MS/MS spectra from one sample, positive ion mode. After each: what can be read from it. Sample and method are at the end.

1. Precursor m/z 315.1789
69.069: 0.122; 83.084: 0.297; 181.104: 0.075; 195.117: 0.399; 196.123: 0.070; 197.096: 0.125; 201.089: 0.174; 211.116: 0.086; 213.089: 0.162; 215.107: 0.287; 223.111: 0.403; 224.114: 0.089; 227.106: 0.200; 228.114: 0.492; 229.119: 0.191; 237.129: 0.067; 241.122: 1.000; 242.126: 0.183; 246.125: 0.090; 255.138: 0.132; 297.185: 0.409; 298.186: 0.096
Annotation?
Probably not a sample metabolite as such: calcium adduct ion, CaC13H32O4Na+. Retention time: 14.5 min.

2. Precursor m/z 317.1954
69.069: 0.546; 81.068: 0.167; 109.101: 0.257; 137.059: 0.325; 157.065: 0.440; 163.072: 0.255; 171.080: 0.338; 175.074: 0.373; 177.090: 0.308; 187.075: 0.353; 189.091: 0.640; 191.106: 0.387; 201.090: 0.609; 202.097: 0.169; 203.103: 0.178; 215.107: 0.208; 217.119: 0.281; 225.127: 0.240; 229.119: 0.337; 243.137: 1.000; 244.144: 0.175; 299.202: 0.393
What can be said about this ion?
Probably not a sample metabolite as such: calcium adduct ion, CaC11H32N3O3Na+. Retention time: 15.1 min.

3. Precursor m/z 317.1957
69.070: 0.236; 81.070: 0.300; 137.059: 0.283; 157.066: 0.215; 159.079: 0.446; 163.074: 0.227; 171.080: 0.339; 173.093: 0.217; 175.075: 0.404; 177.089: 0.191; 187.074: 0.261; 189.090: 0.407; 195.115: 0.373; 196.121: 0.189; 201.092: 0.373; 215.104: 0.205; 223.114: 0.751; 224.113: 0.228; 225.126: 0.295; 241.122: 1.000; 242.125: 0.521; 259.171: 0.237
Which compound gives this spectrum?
Probably not a sample metabolite as such: calcium adduct ion, CaC14H33N2OS+. Retention time: 14.2 min.

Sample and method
Source: Eremophila spuria
MS platform: micrOTOF-Q II
Preparation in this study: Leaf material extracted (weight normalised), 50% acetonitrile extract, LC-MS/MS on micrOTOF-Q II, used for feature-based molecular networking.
Study design: Leaf extracts of 291 species and subspecies of the plant tribe Myoporeae, mainly Eremophila, were profiled by untargeted LC-MS/MS to build a molecular network of chemical diversity. Samples are grouped by phylogenetic clade, leaf traits, pollination, distribution and traditional use. Pooled QC samples are included.
Phylogenetic clade: h12
Material: leaf extract
Setting: eremean
Study: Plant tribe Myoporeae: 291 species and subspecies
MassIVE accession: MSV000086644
